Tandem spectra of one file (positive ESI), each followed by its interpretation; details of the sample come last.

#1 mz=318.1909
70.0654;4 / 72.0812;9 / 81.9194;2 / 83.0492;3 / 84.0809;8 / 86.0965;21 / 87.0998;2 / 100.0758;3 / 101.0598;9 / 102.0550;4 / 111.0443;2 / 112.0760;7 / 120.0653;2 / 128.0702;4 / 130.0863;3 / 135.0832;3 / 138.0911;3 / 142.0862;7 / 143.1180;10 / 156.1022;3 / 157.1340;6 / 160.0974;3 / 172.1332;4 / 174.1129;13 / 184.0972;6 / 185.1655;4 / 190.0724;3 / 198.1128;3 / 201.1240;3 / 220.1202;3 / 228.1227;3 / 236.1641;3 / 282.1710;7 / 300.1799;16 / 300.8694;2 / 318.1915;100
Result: Ion formula probably C15H28NO6+. This scan alone may not settle the call. (p = 0.82). tR 0.5 min.
Candidates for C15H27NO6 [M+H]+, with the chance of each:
- CC(C)C(O)(C(=O)OCC1CC[N+]2([O-])CCC(O)C12)C(C)O, p=17%
- CC(C)C(O)(C(=O)OC1CC[N+]2([O-])CCC(CO)C12)C(C)O, p=11%
- something else, p=72%
Peak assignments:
- 70.0654 = C4H8N+
- 72.0812 = C4H10N+
- 83.0492 = C5H7O+
- 84.0809 = C5H10N+
- 86.0965 = C5H12N+
- 100.0758 = C5H10NO+
- 101.0598 = C5H9O2+
- 102.0550 = C4H8NO2+
- 111.0443 = C6H7O2+
- 112.0760 = C6H10NO+
- 120.0653 = C4H10NO3+
- 128.0702 = C6H10NO2+
- 130.0863 = C6H12NO2+
- 138.0911 = C8H12NO+
- 142.0862 = C7H12NO2+
- 156.1022 = C8H14NO2+
- 160.0974 = C7H14NO3+
- 172.1332 = C9H18NO2+
- 174.1129 = C8H16NO3+
- 184.0972 = C9H14NO3+
- 198.1128 = C10H16NO3+
- 228.1227 = C11H18NO4+ loss of C4H10O2
- 236.1641 = C14H22NO2+ loss of CH6O4
- 282.1710 = C15H24NO4+ loss of 2 H2O
- 300.1799 = C15H26NO5+ loss of H2O
- 318.1915 = C15H28NO6+ (precursor)

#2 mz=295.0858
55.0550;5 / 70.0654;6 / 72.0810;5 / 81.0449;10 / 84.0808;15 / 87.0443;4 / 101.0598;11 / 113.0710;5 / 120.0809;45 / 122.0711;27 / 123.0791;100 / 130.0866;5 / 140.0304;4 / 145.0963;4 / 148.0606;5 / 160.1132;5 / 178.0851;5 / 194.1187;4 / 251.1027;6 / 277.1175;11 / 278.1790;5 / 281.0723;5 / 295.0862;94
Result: Ion formula probably C12H15N4O3S+. (p = 0.72). tR 0.5 min.
Candidates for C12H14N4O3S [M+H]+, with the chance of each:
- Cc1ncc(Cn2c(C)c(CC(=O)O)sc2=O)c(N)n1 (in silico), p=13%
- something else, p=87%
Peak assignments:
- 55.0550 = C4H7+
- 70.0654 = C4H8N+
- 72.0810 = C4H10N+
- 81.0449 = C4H5N2+
- 84.0808 = C5H10N+
- 87.0443 = C4H7O2+
- 101.0598 = C5H9O2+
- 113.0710 = C5H9N2O+
- 120.0809 = C8H10N+
- 122.0711 = C6H8N3+
- 123.0791 = C6H9N3+•
- 130.0866 = C6H12NO2+
- 295.0862 = C12H15N4O3S+ (precursor)

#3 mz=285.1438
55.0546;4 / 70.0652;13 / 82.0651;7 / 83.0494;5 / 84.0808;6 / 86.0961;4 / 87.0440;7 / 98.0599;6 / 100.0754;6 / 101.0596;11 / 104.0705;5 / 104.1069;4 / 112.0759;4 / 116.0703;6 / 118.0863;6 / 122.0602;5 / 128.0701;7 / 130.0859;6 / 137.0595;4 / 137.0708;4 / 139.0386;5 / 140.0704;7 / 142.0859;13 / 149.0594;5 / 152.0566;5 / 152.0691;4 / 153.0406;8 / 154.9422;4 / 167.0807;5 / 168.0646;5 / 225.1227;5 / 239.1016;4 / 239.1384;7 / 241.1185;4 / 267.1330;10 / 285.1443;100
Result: Ion formula probably C13H21N2O5+. This scan alone may not settle the call. (p = 0.66). tR 0.5 min.
Peak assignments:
- 55.0546 = C4H7+
- 70.0652 = C4H8N+
- 82.0651 = C5H8N+
- 83.0494 = C5H7O+
- 84.0808 = C5H10N+
- 86.0961 = C5H12N+
- 87.0440 = C4H7O2+
- 98.0599 = C5H8NO+
- 100.0754 = C5H10NO+
- 101.0596 = C5H9O2+
- 104.0705 = C4H10NO2+
- 104.1069 = C5H14NO+
- 112.0759 = C6H10NO+
- 116.0703 = C5H10NO2+
- 118.0863 = C5H12NO2+
- 122.0602 = C7H8NO+
- 128.0701 = C6H10NO2+
- 130.0859 = C6H12NO2+
- 137.0595 = C8H9O2+
- 137.0708 = C7H9N2O+
- 139.0386 = C7H7O3+
- 140.0704 = C7H10NO2+
- 142.0859 = C7H12NO2+
- 149.0594 = C9H9O2+
- 167.0807 = C8H11N2O2+
- 168.0646 = C8H10NO3+
- 225.1227 = C11H17N2O3+ loss of C2H4O2
- 239.1384 = C12H19N2O3+ loss of CH2O2
- 241.1185 = C11H17N2O4+ loss of C2H4O
- 267.1330 = C13H19N2O4+ loss of H2O
- 285.1443 = C13H21N2O5+ (precursor)

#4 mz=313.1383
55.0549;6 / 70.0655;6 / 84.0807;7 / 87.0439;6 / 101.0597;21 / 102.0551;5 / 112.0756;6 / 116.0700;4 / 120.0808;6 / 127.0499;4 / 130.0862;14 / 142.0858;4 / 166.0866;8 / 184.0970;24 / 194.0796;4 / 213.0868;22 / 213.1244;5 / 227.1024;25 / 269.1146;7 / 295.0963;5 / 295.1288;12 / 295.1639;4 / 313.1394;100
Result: Ion formula probably C14H21N2O6+. This scan alone may not settle the call. (p = 0.61). tR 0.5 min.
Peak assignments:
- 55.0549 = C4H7+
- 70.0655 = C4H8N+
- 84.0807 = C5H10N+
- 87.0439 = C4H7O2+
- 101.0597 = C5H9O2+
- 102.0551 = C4H8NO2+
- 112.0756 = C6H10NO+
- 116.0700 = C5H10NO2+
- 120.0808 = C8H10N+
- 127.0499 = C5H7N2O2+
- 130.0862 = C6H12NO2+
- 142.0858 = C7H12NO2+
- 166.0866 = C9H12NO2+
- 184.0970 = C9H14NO3+
- 213.0868 = C9H13N2O4+
- 227.1024 = C10H15N2O4+ loss of C4H6O2
- 295.1288 = C14H19N2O5+ loss of H2O
- 313.1394 = C14H21N2O6+ (precursor)

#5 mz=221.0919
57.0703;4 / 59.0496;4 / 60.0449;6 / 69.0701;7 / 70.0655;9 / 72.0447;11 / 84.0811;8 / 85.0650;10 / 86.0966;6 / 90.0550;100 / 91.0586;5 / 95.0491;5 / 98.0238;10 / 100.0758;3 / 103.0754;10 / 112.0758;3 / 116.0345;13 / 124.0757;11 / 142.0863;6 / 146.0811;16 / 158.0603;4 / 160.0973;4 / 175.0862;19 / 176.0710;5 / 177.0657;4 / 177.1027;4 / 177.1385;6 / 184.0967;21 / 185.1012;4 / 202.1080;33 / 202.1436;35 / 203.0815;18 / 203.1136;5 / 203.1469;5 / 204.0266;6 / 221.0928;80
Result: The ion is C11H13N2O3+. This scan alone may not settle the call. (p = 0.98). tR 0.5 min.
Peak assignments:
- 59.0496 = C3H7O+
- 60.0449 = C2H6NO+
- 69.0701 = C5H9+
- 70.0655 = C4H8N+
- 72.0447 = C3H6NO+
- 84.0811 = C5H10N+
- 85.0650 = C5H9O+
- 90.0550 = C3H8NO2+
- 95.0491 = C6H7O+
- 98.0238 = C4H4NO2+
- 116.0345 = C4H6NO3+
- 124.0757 = C7H10NO+ loss of C4H3NO2
- 158.0603 = C10H8NO+ loss of CH5NO2
- 175.0862 = C10H11N2O+ loss of CH2O2
- 176.0710 = C10H10NO2+ loss of CH3NO
- 177.0657 = C9H9N2O2+ loss of C2H4O
- 203.0815 = C11H11N2O2+ loss of H2O
- 221.0928 = C11H13N2O3+ (precursor)

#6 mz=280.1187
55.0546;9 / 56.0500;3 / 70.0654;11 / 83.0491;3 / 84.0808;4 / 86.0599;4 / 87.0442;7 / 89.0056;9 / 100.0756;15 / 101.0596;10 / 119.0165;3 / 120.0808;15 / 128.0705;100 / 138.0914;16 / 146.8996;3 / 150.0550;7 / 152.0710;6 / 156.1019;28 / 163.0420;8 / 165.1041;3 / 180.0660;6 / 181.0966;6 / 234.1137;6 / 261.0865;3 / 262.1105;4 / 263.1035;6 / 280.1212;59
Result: Formula candidates: C14H18NO5+ (81% of fragment height). Top candidate: [M+H]+ of C14H17NO5. If C14H18NO5+: main product ions: 180.0660 C9H10NO3+, 156.1019 C8H14NO2+, 152.0710 C8H10NO2+, 150.0550 C8H8NO2+, 138.0914 C8H12NO+, 128.0705 C6H10NO2+, 120.0808 C8H10N+, 101.0596 C5H9O2+, 100.0756 C5H10NO+, 87.0442 C4H7O2+, 84.0808 C5H10N+, 70.0654 C4H8N+, 55.0546 C4H7+. tR 0.5 min.

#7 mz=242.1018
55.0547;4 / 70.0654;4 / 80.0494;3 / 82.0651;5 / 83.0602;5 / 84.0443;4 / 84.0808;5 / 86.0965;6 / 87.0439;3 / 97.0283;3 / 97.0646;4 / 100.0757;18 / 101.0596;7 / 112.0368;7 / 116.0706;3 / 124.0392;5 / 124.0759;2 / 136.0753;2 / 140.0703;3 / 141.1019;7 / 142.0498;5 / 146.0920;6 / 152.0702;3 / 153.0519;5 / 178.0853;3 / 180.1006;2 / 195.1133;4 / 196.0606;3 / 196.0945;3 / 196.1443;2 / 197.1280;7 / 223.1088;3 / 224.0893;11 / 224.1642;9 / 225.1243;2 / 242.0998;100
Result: Mass differences fit C2H6O to 196.0606, CH2O2 + H2O to 178.0853, C6H10O5 to 80.0494. By mass alone: 152.0702 C8H10NO2+, 146.0920 C5H12N3O2+, 142.0498 C6H8NO3+, 140.0703 C7H10NO2+, 136.0753 C8H10NO+, 124.0759 C7H10NO+, 124.0392 C6H6NO2+, 116.0706 C5H10NO2+, 101.0596 C5H9O2+, 100.0757 C5H10NO+, 97.0646 C6H9O+, 97.0283 C5H5O2+, 87.0439 C4H7O2+, 86.0965 C5H12N+, 84.0808 C5H10N+, 84.0443 C4H6NO+, 83.0602 C4H7N2+, 82.0651 C5H8N+, 80.0494 C5H6N+, 70.0654 C4H8N+, 55.0547 C4H7+. tR 0.5 min.

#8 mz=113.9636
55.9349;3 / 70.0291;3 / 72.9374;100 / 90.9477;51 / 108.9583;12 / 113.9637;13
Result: Likely iron adduct ion: FeC2H4NO+. (p = 0.97). tR 0.4 min.

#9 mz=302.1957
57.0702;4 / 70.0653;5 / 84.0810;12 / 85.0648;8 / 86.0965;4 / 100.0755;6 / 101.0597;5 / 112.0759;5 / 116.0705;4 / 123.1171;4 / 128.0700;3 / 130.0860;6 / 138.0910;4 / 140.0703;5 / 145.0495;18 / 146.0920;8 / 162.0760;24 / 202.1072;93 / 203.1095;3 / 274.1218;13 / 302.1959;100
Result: C15H28NO5+; most likely C15H27NO5 as [M+H]+. No structure assigned. (p = 0.71). tR 0.5 min.
Peak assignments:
- 70.0653 = C4H8N+
- 84.0810 = C5H10N+
- 85.0648 = C5H9O+
- 86.0965 = C5H12N+
- 100.0755 = C5H10NO+
- 101.0597 = C5H9O2+
- 112.0759 = C6H10NO+
- 116.0705 = C5H10NO2+
- 130.0860 = C6H12NO2+
- 138.0910 = C8H12NO+
- 140.0703 = C7H10NO2+
- 145.0495 = C6H9O4+
- 162.0760 = C6H12NO4+
- 202.1072 = C9H16NO4+
- 302.1959 = C15H28NO5+ (precursor)

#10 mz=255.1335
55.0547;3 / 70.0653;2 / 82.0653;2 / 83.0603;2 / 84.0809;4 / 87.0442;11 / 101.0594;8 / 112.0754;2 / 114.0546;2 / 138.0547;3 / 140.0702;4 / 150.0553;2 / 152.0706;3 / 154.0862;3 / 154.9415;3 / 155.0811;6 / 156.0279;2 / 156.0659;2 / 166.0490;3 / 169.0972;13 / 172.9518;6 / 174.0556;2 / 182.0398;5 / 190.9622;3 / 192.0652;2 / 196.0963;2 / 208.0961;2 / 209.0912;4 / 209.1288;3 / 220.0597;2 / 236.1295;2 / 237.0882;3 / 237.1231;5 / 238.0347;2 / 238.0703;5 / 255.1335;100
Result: Ion formula probably C12H19N2O4+. (p = 0.83). tR 0.5 min.
Peak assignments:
- 55.0547 = C4H7+
- 70.0653 = C4H8N+
- 82.0653 = C5H8N+
- 83.0603 = C4H7N2+
- 84.0809 = C5H10N+
- 87.0442 = C4H7O2+
- 101.0594 = C5H9O2+
- 112.0754 = C6H10NO+
- 114.0546 = C5H8NO2+
- 138.0547 = C7H8NO2+
- 140.0702 = C7H10NO2+
- 150.0553 = C8H8NO2+
- 152.0706 = C8H10NO2+
- 154.0862 = C8H12NO2+
- 155.0811 = C7H11N2O2+
- 156.0659 = C7H10NO3+ loss of C5H9NO
- 166.0490 = C8H8NO3+ loss of C4H11NO
- 169.0972 = C8H13N2O2+ loss of C4H6O2
- 174.0556 = C10H8NO2+ loss of C2H11NO2
- 192.0652 = C10H10NO3+ loss of C2H9NO
- 196.0963 = C10H14NO3+ loss of C2H5NO
- 208.0961 = C11H14NO3+ loss of CH5NO
- 209.0912 = C10H13N2O3+ loss of C2H6O
- 209.1288 = C11H17N2O2+ loss of CH2O2
- 237.1231 = C12H17N2O3+ loss of H2O
- 255.1335 = C12H19N2O4+ (precursor)

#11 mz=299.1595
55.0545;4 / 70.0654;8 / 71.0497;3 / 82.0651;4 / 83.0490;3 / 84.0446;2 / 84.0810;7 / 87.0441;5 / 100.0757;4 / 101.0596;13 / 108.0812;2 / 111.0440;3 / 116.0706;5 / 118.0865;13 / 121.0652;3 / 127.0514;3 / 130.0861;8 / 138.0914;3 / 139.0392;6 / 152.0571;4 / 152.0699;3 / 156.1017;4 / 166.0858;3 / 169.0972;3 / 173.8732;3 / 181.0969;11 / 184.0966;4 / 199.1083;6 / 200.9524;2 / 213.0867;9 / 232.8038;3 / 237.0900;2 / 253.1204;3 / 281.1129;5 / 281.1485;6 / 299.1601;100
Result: The ion is C14H23N2O5+. This scan alone may not settle the call. (p = 0.93). tR 0.5 min.
Peak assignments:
- 55.0545 = C4H7+
- 70.0654 = C4H8N+
- 71.0497 = C4H7O+
- 82.0651 = C5H8N+
- 83.0490 = C5H7O+
- 84.0446 = C4H6NO+
- 84.0810 = C5H10N+
- 87.0441 = C4H7O2+
- 100.0757 = C5H10NO+
- 101.0596 = C5H9O2+
- 108.0812 = C7H10N+
- 111.0440 = C6H7O2+
- 116.0706 = C5H10NO2+
- 118.0865 = C5H12NO2+
- 121.0652 = C8H9O+
- 130.0861 = C6H12NO2+
- 138.0914 = C8H12NO+
- 139.0392 = C7H7O3+
- 152.0571 = C7H8N2O2+•
- 152.0699 = C8H10NO2+
- 156.1017 = C8H14NO2+
- 166.0858 = C9H12NO2+
- 169.0972 = C8H13N2O2+
- 181.0969 = C9H13N2O2+
- 184.0966 = C9H14NO3+
- 199.1083 = C9H15N2O3+
- 213.0867 = C9H13N2O4+ loss of C5H10O
- 299.1601 = C14H23N2O5+ (precursor)

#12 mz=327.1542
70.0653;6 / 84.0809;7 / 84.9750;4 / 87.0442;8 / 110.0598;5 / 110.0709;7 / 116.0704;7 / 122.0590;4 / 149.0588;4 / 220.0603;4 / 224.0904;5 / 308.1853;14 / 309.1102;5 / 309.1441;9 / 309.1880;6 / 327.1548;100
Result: Ion formula probably C15H23N2O6+. This scan alone may not settle the call. tR 0.5 min.

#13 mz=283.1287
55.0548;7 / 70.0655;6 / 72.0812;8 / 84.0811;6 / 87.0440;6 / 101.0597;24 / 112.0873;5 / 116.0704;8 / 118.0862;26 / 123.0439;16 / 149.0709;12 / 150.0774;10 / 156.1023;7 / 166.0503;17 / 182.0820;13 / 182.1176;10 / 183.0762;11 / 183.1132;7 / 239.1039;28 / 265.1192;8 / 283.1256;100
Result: Mass differences fit H2O to 265.1192. By mass alone: 156.1023 C8H14NO2+, 150.0774 C6H8N5+, 123.0439 C7H7O2+, 118.0862 C5H12NO2+, 116.0704 C5H10NO2+, 112.0873 C5H10N3+, 101.0597 C5H9O2+, 87.0440 C4H7O2+, 84.0811 C5H10N+, 72.0812 C4H10N+, 70.0655 C4H8N+. tR 0.5 min.

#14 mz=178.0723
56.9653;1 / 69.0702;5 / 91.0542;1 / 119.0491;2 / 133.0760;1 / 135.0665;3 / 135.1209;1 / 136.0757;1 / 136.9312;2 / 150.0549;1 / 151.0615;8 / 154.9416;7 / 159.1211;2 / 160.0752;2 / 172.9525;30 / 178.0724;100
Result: Ion formula probably C7H8N5O+. Another ion of the same compound would help confirm this. tR 0.4 min.

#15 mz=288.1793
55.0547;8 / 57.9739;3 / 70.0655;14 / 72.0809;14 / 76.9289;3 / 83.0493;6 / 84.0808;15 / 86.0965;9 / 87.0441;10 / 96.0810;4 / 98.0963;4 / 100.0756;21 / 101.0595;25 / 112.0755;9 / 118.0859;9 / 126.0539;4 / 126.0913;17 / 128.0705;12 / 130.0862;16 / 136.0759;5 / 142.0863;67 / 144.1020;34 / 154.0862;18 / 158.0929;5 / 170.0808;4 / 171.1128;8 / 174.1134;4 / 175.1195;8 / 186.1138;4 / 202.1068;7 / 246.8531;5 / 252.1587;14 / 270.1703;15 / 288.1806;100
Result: Ion formula probably C14H26NO5+. This scan alone may not settle the call. (p = 0.61). tR 0.5 min.
Peak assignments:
- 55.0547 = C4H7+
- 70.0655 = C4H8N+
- 72.0809 = C4H10N+
- 83.0493 = C5H7O+
- 84.0808 = C5H10N+
- 86.0965 = C5H12N+
- 87.0441 = C4H7O2+
- 96.0810 = C6H10N+
- 98.0963 = C6H12N+
- 100.0756 = C5H10NO+
- 101.0595 = C5H9O2+
- 112.0755 = C6H10NO+
- 118.0859 = C5H12NO2+
- 126.0913 = C7H12NO+
- 128.0705 = C6H10NO2+
- 130.0862 = C6H12NO2+
- 136.0759 = C8H10NO+
- 142.0863 = C7H12NO2+
- 144.1020 = C7H14NO2+
- 154.0862 = C8H12NO2+
- 170.0808 = C8H12NO3+
- 174.1134 = C8H16NO3+
- 202.1068 = C9H16NO4+ loss of C5H10O
- 252.1587 = C14H22NO3+ loss of 2 H2O
- 270.1703 = C14H24NO4+ loss of H2O
- 288.1806 = C14H26NO5+ (precursor)

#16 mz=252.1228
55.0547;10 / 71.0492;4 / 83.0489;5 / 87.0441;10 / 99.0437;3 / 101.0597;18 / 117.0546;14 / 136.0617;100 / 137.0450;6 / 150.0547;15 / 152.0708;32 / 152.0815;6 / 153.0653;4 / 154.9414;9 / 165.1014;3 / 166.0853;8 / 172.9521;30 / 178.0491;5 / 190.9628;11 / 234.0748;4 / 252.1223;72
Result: Ion formula probably C13H18NO4+. This scan alone may not settle the call. tR 0.5 min.

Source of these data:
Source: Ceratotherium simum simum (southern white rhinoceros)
Acquired on: Q Exactive
Study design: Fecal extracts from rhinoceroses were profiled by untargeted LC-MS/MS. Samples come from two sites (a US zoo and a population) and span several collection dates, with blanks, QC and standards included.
Latitude and longitude as deposited: 32.88 N, 117.23 W
Extract: methanol-water (1:1)
Setting: zoo
Method: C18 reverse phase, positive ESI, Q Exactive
Sex: female
Material: feces
Health: healthy
Project: SD Zoo - Rhino fecal samples 2019
Accession: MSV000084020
